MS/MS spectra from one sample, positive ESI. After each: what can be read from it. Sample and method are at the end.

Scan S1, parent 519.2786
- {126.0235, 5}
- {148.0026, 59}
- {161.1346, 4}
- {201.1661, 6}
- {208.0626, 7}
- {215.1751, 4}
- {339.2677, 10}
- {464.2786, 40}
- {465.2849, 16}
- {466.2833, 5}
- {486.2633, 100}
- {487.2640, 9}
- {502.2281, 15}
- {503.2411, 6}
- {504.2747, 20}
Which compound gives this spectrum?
Ion formula probably C27H44NaO6S+. This ion alone may not settle the call. Some main peaks are unassigned, so the spectrum may be mixed. Observed at 4.7 min.

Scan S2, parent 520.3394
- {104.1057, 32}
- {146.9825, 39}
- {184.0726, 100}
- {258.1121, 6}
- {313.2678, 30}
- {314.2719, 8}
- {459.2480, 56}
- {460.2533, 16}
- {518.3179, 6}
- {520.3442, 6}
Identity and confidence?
A weak lead: LPC 18:2, C26H50NO7P, [M+H]+. Observed at 5.9 min.
Peaks:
104.1057 C5H14NO+
146.9825 C4H4O4P+
184.0726 C5H15NO4P+
520.3442 precursor

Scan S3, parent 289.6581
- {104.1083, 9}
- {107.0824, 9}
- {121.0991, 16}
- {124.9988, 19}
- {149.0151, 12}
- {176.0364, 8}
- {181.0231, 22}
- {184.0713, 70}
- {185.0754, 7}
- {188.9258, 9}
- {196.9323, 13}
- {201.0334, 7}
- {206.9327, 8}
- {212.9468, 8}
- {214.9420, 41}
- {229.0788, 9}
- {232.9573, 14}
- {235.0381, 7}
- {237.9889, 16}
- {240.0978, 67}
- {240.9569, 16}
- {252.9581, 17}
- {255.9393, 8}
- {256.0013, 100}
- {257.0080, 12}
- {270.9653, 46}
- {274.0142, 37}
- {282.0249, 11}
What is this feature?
Unassigned. Observed at 6.1 min.

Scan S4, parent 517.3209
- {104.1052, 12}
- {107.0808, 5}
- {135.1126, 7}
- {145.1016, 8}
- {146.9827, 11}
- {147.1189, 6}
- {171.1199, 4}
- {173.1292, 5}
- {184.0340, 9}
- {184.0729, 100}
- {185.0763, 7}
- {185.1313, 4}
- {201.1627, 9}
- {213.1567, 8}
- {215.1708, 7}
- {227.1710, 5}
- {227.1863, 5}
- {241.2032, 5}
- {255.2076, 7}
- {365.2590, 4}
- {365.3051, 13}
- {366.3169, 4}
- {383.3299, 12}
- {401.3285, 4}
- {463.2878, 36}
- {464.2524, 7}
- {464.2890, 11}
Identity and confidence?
Neutral losses: 3 H2O to 463.2878. Fragments with one fitting formula: 145.1016 C11H13+. Observed at 5.5 min.

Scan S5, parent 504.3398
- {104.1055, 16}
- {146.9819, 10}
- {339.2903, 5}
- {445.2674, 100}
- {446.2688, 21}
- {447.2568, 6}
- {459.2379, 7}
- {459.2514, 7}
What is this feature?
Ion formula probably C24H52NNaO6P+. Likely class: Glycerophospholipids. Observed at 6.0 min.
Peaks:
104.1055 C5H14NO+
146.9819 C2H5NaO4P+
339.2903 C21H39O3+
445.2674 C21H43NaO6P+

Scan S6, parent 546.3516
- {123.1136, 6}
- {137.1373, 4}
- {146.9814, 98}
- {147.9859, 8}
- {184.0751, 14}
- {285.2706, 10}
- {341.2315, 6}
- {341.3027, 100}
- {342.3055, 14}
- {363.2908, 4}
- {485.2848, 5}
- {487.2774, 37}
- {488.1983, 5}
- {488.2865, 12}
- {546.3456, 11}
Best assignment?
Likely the lipid LPC 18:0 (C26H54NO7P, [M+Na]+). Observed at 6.3 min.
Peaks:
146.9814 C2H5NaO4P+
184.0751 C12H10NO+
341.3027 C21H41O3+
363.2908 C23H39O3+
487.2774 C23H45NaO7P+
546.3456 precursor

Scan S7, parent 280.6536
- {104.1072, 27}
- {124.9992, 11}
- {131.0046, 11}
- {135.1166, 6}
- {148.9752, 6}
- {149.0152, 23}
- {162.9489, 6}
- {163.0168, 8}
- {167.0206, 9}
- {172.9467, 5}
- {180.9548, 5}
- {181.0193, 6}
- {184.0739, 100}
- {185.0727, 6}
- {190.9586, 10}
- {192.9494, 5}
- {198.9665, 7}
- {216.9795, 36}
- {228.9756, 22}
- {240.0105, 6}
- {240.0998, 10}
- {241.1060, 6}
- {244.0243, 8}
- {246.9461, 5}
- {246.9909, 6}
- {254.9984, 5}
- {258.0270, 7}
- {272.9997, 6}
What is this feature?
Unknown. Observed at 6.1 min.

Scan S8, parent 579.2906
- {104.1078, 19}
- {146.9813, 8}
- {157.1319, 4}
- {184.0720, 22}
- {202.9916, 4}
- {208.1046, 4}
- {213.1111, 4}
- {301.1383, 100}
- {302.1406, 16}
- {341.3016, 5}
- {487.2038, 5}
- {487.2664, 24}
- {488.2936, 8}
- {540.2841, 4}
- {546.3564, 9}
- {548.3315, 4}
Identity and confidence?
Ion formula probably C32H44NaO8+. A better scan would help confirm this. Observed at 6.4 min.
Peaks:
301.1383 C16H22NaO4+

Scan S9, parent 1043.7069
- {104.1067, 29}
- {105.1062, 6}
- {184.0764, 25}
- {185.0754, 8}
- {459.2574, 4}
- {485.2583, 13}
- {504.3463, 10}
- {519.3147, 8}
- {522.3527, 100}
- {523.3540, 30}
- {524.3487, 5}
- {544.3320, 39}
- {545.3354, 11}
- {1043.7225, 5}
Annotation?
Composition C52H105N2O14P2+; not identified further. Some main peaks are unassigned, so the spectrum may be mixed. Observed at 6.1 min.

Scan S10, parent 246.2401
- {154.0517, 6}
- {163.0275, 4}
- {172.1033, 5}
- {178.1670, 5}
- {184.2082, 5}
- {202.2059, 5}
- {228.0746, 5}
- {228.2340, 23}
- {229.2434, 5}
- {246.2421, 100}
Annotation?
Composition C14H32NO2+; not identified further. A better scan would help confirm this. Observed at 4.2 min.

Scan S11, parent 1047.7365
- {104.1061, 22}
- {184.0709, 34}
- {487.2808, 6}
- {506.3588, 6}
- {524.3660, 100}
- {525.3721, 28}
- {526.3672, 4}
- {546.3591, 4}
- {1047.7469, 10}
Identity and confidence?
Composition C52H109N2O14P2+; not identified further. Some main peaks are unassigned, so the spectrum may be mixed. Observed at 6.5 min.

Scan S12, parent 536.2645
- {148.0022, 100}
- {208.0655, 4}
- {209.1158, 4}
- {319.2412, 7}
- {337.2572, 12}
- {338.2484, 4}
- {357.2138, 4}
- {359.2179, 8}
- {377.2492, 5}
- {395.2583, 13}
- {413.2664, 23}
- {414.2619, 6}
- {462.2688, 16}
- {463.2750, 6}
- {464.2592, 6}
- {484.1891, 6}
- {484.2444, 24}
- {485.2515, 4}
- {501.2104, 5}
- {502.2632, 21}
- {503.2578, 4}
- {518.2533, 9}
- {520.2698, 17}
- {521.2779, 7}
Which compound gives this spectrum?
[M+Na]+ of C26H43NO7S; a weak lead is CC(CCC(=O)NCCS(=O)(=O)O)C1CCC2C3C(O)CC4CC(O)CCC4(C)C3CC(=O)C12C or something close to it. Observed at 4.3 min.
Peaks:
208.0655 C7H14NO4S+
462.2688 C26H40NO4S+
518.2533 C26H41NNaO6S+

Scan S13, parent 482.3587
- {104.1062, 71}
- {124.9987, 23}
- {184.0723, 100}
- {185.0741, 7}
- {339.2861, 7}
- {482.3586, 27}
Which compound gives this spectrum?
Likely the lipid LPC O-16:0 (C24H52NO6P, [M+H]+). Observed at 6.0 min.
Peaks:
104.1062 C5H14NO+
124.9987 C2H6O4P+
184.0723 C5H15NO4P+
339.2861 C21H39O3+
482.3586 precursor

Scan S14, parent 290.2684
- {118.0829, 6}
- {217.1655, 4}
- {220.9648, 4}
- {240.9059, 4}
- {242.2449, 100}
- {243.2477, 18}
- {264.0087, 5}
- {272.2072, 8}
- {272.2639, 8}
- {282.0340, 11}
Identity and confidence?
Ion formula probably C16H36NO3+. A better scan would help confirm this. Some main peaks are unassigned, so the spectrum may be mixed. Observed at 4.9 min.

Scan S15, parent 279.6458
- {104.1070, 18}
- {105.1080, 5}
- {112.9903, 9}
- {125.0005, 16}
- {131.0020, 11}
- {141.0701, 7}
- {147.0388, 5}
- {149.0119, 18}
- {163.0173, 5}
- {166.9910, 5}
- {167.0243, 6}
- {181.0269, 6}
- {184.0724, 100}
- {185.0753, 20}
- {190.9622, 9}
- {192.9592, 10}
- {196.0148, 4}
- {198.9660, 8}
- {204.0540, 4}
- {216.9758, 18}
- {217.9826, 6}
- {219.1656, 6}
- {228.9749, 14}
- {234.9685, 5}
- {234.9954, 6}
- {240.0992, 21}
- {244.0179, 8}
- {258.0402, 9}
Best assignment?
No annotation. Observed at 5.8 min.

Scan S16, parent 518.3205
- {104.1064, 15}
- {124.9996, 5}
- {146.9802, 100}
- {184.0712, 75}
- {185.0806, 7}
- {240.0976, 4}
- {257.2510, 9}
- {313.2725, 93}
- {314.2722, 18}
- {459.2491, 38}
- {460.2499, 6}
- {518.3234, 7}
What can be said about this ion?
A weak lead: LPC 16:0, C24H50NO7P, [M+Na]+. Observed at 5.8 min.
Peaks:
104.1064 C5H14NO+
146.9802 C2H5NaO4P+
185.0806 C9H13O4+
313.2725 C19H37O3+
459.2491 C21H41NaO7P+
518.3234 precursor

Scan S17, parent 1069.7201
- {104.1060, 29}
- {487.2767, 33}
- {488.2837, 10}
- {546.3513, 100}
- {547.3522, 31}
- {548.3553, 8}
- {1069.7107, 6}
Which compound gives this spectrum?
Composition C52H108N2NaO14P2+; not identified further. Some main peaks are unassigned, so the spectrum may be mixed. Observed at 6.4 min.

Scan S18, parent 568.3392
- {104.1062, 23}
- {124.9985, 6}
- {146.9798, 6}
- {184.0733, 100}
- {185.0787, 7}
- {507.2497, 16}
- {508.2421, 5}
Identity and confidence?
Likely the lipid LPC 22:6 (C30H50NO7P, [M+H]+). Observed at 5.8 min.
Peaks:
104.1062 C5H14NO+
124.9985 C2H6O4P+
184.0733 C5H15NO4P+

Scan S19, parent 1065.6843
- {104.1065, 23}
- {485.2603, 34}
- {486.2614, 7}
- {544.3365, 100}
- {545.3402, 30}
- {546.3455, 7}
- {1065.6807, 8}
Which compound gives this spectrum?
Composition C52H104N2NaO14P2+; not identified further. Some main peaks are unassigned, so the spectrum may be mixed. Observed at 6.1 min.

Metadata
Source given for the study: animalia
MS platform: maXis
Preparation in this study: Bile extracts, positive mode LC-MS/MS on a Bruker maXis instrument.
Method: positive mode LC-MS/MS, maXis
Material: bile
Data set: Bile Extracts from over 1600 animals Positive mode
